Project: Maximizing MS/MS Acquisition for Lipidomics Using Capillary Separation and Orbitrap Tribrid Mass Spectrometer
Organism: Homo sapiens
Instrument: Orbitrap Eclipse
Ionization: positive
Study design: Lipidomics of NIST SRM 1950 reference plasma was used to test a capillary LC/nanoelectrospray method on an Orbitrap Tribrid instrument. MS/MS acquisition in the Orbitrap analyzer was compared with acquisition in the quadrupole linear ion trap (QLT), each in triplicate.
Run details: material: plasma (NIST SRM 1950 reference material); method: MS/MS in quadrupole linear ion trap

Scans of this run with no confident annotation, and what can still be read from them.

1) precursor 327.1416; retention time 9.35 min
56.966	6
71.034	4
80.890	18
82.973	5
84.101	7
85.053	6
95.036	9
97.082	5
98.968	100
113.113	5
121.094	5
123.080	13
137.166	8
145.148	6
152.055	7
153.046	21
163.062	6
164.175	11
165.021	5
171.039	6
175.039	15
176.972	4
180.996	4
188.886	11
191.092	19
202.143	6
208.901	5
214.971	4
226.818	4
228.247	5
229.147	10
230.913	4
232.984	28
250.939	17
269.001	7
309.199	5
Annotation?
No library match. No formula scored well.

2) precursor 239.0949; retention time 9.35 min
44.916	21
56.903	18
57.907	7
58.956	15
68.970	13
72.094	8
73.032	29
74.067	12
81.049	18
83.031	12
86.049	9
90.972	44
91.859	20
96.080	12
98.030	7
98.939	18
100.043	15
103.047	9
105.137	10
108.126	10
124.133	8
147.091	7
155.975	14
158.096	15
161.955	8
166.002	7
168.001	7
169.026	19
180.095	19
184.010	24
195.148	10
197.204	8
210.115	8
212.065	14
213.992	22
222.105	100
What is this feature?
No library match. No formula scored well.

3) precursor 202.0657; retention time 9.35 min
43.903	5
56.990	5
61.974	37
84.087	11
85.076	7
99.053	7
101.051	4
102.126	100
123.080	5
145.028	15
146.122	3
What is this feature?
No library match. No formula scored well.

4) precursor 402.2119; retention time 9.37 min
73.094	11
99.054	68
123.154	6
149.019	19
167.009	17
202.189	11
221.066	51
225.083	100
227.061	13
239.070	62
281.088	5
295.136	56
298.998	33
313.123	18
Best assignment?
Likely siloxane background ion. This scan alone may not settle the call. Confidence 0.93.

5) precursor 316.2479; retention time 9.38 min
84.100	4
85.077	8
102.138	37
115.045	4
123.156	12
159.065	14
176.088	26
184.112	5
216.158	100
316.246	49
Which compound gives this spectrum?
Ion formula probably C17H34NO4+. Confidence 0.71.
Assigned peaks: 159.065: C7H11O4+ (loss of C10H23N); 216.158: C11H22NO3+ (loss of C6H12O); 316.246: C17H34NO4+ precursor

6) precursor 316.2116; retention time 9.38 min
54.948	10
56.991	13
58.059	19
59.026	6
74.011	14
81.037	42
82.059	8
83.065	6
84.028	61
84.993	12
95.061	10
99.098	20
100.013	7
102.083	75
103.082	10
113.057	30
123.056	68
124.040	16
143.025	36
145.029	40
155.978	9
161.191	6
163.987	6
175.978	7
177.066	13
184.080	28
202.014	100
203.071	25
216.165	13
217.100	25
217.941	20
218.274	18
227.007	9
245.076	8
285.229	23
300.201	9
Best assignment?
The ion is C16H30NO5+. This scan alone may not settle the call. Some main peaks are unassigned, so the spectrum may be mixed.

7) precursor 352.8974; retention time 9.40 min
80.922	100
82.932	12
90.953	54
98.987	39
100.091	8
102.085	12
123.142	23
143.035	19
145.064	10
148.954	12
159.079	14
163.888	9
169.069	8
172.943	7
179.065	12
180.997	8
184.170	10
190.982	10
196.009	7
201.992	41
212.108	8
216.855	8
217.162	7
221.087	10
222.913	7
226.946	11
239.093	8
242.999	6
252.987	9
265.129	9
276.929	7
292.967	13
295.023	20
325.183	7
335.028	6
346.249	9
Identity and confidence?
Likely inorganic or metal-containing ion. This scan alone may not settle the call. Confidence 0.77.

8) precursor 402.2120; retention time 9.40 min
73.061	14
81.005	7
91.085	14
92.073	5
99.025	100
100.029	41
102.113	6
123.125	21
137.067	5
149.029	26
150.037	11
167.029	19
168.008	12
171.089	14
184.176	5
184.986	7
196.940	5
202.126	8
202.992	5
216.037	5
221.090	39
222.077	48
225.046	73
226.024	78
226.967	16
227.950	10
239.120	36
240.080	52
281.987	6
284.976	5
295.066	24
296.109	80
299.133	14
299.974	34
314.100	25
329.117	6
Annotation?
Likely siloxane background ion. This scan alone may not settle the call. Confidence 0.93.

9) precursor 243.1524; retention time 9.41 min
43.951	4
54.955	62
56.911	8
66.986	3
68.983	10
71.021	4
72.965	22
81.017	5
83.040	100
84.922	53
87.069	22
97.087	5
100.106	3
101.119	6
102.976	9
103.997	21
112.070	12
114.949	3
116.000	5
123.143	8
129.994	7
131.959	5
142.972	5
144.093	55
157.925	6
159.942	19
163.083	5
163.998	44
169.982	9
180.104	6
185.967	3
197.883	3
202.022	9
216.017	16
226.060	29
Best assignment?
Ion formula probably C12H23N2OS+. This scan alone may not settle the call. Some main peaks are unassigned, so the spectrum may be mixed.

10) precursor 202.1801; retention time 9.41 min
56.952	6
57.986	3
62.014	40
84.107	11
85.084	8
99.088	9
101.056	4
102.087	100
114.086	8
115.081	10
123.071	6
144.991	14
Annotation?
Ion formula probably C11H24NO2+.

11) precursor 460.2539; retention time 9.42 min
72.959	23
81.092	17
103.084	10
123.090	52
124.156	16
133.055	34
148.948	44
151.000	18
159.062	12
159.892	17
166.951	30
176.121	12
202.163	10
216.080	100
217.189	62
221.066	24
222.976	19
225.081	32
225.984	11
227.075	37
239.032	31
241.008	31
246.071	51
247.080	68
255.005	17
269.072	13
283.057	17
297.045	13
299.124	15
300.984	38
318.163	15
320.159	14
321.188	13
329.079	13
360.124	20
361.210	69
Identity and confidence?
Ion formula probably C22H38NO9+. This scan alone may not settle the call. Some main peaks are unassigned, so the spectrum may be mixed.

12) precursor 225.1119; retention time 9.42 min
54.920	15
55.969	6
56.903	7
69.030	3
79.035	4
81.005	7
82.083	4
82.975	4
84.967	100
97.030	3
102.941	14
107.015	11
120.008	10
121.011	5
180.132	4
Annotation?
The ion is C12H17O4+. This scan alone may not settle the call. Some main peaks are unassigned, so the spectrum may be mixed.

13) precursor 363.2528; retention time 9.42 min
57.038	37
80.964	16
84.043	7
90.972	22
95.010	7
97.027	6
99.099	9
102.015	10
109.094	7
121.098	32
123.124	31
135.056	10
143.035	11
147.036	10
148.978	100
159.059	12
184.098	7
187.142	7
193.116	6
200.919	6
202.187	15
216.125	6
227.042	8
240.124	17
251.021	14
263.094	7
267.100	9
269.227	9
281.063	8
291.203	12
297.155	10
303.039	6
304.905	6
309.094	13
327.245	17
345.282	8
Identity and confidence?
Ion formula probably C22H35O4+. Some main peaks are unassigned, so the spectrum may be mixed.

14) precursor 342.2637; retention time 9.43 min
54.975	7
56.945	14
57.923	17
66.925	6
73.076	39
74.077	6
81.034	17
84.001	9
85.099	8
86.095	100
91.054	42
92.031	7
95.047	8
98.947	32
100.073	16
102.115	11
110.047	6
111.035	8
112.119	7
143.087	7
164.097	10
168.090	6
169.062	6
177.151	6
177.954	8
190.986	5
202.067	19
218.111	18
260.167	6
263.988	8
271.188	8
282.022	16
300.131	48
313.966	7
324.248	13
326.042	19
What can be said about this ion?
Ion formula probably C19H36NO4+.

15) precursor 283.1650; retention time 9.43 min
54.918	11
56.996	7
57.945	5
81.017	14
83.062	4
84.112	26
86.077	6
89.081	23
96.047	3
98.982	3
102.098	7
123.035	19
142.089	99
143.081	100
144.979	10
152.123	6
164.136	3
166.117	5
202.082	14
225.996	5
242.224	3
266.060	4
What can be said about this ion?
Ion formula probably C14H23N2O4+. This scan alone may not settle the call. Some main peaks are unassigned, so the spectrum may be mixed.

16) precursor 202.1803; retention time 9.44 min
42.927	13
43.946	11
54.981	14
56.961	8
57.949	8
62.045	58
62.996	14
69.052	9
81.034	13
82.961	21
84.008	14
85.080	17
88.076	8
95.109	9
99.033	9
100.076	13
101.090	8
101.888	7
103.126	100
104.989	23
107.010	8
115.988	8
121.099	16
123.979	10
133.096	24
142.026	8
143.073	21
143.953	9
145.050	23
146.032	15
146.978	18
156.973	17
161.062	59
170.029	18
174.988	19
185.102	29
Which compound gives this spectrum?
Ion formula probably C11H24NO2+. Some main peaks are unassigned, so the spectrum may be mixed.
